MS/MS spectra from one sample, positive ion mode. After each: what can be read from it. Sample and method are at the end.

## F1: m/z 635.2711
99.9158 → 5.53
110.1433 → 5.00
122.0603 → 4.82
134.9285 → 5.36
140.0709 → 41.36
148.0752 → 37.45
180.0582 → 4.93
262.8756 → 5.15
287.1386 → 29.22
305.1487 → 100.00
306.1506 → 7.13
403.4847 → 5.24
C31H41N2O12+; most likely C31H40N2O12 as [M+H]+. No structure assigned. What was isolated is the M+2 isotope of that ion. Confidence 0.74. Retention 3.1 min.

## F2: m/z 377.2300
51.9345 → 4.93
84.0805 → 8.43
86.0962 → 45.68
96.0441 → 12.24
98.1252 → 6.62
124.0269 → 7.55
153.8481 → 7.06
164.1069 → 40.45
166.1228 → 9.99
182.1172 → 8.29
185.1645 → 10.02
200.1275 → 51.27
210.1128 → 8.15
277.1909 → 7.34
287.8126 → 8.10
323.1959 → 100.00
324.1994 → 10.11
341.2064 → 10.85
Fragment formulas: 323.1959 C17H27N2O4+, 200.1275 C10H18NO3+, 86.0962 C5H12N+. C17H33N2O7+; most likely C17H32N2O7 as [M+H]+. No structure assigned. Confidence 0.86. Retention 3.1 min.

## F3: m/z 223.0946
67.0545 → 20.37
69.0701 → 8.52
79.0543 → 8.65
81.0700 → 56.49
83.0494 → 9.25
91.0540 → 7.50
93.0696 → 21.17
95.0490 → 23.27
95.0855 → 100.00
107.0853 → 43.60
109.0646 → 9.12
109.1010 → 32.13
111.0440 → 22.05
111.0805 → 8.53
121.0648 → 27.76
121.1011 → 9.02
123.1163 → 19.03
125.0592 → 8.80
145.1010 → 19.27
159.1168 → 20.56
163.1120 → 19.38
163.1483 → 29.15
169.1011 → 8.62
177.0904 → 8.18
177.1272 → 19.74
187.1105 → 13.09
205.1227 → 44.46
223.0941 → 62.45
Peaks explained: 109.1010 C8H13+, 107.0853 C8H11+, 95.0855 C7H11+, 81.0700 C6H9+. C10H16NaO4+; most likely C10H16O4 as [M+Na]+. No structure assigned. Confidence 0.74. Retention 3.0 min.

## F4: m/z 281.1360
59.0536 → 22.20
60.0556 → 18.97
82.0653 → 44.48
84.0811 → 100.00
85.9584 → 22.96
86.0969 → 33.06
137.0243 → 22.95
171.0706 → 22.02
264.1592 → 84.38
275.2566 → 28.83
Low-mass fragments fit 86.0969 C5H12N+, 84.0811 C5H10N+, 82.0653 C5H8N+. Retention 2.9 min.

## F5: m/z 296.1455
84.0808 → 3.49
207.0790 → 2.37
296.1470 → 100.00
[M+H]+ of C19H21NS; best candidate, uncertain: CSc1ccc(C2CN3CCCC3c3ccccc32)cc1. A better scan would help confirm this. Confidence 0.59. Retention 3.0 min.
Ranked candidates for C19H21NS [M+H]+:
CSc1ccc(C2CN3CCCC3c3ccccc32)cc1 (0.59)
other (0.41)

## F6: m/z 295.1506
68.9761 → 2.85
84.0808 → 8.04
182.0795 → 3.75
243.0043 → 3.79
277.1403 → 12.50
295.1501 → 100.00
Mass differences fit H2O to 277.1403. Low-mass fragments fit 84.0808 C5H10N+. Retention 2.9 min.

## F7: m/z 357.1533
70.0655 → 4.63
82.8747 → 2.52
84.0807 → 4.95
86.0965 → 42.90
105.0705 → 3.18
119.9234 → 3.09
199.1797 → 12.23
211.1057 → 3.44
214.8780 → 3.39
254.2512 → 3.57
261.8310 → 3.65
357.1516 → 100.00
Low-mass fragments fit 86.0965 C5H12N+, 84.0807 C5H10N+, 70.0655 C4H8N+. Retention 3.0 min.

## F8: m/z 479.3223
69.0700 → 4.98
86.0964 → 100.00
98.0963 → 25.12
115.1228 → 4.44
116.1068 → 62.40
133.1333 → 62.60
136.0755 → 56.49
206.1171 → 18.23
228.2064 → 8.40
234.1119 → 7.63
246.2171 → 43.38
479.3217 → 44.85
Candidate ion formulas, none certain: C25H43N4O5+, score 0.55. Top candidate: [M+H]+ of C25H42N4O5. Assuming C25H43N4O5+: main product ions: 136.0755 C8H10NO+, 133.1333 C6H17N2O+, 116.1068 C6H14NO+, 86.0964 C5H12N+. Retention 2.9 min.

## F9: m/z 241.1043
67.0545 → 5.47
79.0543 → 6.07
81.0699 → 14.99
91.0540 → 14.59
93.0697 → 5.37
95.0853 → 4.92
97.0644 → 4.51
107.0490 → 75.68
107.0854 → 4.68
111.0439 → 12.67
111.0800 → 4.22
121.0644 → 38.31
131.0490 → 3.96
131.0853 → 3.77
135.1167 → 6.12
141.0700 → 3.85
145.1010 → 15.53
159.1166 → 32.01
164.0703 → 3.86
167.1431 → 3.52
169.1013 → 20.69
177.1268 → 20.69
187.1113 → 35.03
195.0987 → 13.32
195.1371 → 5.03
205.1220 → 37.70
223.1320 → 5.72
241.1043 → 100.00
Tentative composition C10H18NaO5+. Another ion of the same compound would help confirm this. Confidence 0.76. Retention 3.0 min.

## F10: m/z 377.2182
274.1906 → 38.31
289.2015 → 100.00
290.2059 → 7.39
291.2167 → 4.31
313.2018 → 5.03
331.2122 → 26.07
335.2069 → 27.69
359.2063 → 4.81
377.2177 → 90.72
Candidate ion formulas, none certain: C19H29N4O4+, score 0.46. Mass differences fit C2H2O to 335.2069, CH2O2 to 331.2122. Retention 2.9 min.

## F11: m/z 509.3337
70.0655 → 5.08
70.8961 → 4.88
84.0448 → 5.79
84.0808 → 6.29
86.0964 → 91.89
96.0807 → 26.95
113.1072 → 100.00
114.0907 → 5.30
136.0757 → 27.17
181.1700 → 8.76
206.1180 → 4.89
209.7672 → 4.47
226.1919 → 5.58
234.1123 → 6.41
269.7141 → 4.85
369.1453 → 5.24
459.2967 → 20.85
Candidate ion formulas, none certain: C24H50N2O7P+, score 0.15. Low-mass fragments fit 136.0757 C8H10NO+, 113.1072 C6H13N2+, 96.0807 C6H10N+, 86.0964 C5H12N+, 84.0808 C5H10N+. Retention 3.0 min.

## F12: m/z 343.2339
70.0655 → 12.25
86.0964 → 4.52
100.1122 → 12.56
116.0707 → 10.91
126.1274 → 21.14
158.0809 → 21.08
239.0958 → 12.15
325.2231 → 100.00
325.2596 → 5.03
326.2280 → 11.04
Candidate ion formulas, none certain: C16H31N4O4+, score 0.80. Top candidate: [M+H]+ of C16H30N4O4. Assuming C16H31N4O4+: main product ions: 325.2231 C16H29N4O3+, 126.1274 C8H16N+. Mass differences fit H2O to 325.2231. Retention 3.1 min.

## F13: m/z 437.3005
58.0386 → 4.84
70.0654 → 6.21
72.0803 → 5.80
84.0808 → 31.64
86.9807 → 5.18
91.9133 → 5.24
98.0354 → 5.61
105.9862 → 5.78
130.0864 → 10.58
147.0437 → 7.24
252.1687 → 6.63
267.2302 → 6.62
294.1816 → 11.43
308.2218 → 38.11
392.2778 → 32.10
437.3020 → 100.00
Candidate ion formulas, none certain: C24H41N2O5+, score 0.75. Top candidate: [M+H]+ of C24H40N2O5. Assuming C24H41N2O5+: fragments: 392.2778 C23H38NO4+, 308.2218 C18H30NO3+, 147.0437 C9H7O2+, 130.0864 C6H12NO2+, 84.0808 C5H10N+, 70.0654 C4H8N+. Retention 3.0 min.

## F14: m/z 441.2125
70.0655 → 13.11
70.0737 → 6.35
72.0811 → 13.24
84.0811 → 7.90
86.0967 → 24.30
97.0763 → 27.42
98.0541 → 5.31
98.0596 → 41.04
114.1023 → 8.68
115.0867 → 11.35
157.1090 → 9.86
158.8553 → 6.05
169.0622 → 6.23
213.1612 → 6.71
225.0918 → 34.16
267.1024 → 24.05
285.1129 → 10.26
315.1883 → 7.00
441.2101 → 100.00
Candidate ion formulas, none certain: C23H29N4O5+, score 0.51. Top candidate: [M+H]+ of C23H28N4O5. Assuming C23H29N4O5+: main product ions: 267.1024 C17H15O3+, 225.0918 C15H13O2+, 98.0596 C5H8NO+, 97.0763 C5H9N2+, 86.0967 C5H12N+, 72.0811 C4H10N+. Retention 3.1 min.

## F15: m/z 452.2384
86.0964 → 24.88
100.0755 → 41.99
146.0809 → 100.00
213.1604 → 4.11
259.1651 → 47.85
Fragments: 259.1651 C12H23N2O4+, 146.0809 C6H12NO3+. C22H34N3O7+; most likely C22H33N3O7 as [M+H]+. No structure assigned. Class: Carboxylic acids and derivatives. Confidence 0.90. Retention 3.0 min.

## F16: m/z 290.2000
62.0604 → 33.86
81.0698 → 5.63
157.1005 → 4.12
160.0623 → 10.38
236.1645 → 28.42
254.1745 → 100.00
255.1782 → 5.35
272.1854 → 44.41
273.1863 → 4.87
Low-mass fragments fit 81.0698 C6H9+, 62.0604 C2H8NO+. Retention 3.0 min.

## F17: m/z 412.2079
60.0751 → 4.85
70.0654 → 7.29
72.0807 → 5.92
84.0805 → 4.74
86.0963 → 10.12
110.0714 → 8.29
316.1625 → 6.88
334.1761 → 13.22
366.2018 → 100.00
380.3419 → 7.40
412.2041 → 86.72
Candidate ion formulas, none certain: C19H30N3O7+, score 0.49. Mass differences fit CH2O2 to 366.2018. Low-mass fragments fit 86.0963 C5H12N+, 72.0807 C4H10N+, 70.0654 C4H8N+. Retention 2.9 min.

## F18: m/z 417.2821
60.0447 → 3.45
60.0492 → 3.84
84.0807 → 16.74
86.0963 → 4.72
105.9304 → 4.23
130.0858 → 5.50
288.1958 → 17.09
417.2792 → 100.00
Low-mass fragments fit 86.0963 C5H12N+, 84.0807 C5H10N+, 60.0447 C2H6NO+. Retention 2.9 min.

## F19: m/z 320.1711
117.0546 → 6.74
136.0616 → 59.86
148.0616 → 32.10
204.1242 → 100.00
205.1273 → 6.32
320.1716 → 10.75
Main product ions: 204.1242 C10H14N5+, 136.0616 C5H6N5+. C15H22N5O3+; most likely C15H21N5O3 as [M+H]+. No structure assigned. Confidence 0.99. Retention 3.0 min.
Ranked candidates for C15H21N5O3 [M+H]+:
CC(C)=CCNc1ncnc2c1ncn2C1CC(O)C(CO)O1 (0.30)
5  -Deoxy-deoxyzeatin riboside, CC(C)=CCNc1ncnc2c1ncn2C1OC(C)C(O)C1O (0.04)
other (0.66)

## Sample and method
Organism or sample type: Mus musculus
Instrument: Q Exactive
Preparation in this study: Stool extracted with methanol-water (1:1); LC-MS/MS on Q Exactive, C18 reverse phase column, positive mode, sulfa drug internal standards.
Study design: Fecal metabolomics of male C57BL/6N mice in a sleep deprivation and social defeat stress study, sampled at four time points (surgery, pre-sleep deprivation, post-stress, necropsy). Mice received either MV or BBS treatment, and control groups include ad libitum sleep and home cage animals.
Material: stool
Treatment: MV
Sleep: sleep deprivation
Extract: methanol-water (1:1)
Strain: C57BL/6N
Latitude and longitude as deposited: 42.06 N, 87.67 W
Time: post stress
Method: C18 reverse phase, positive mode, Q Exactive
Data set: ONR Primary - Stool
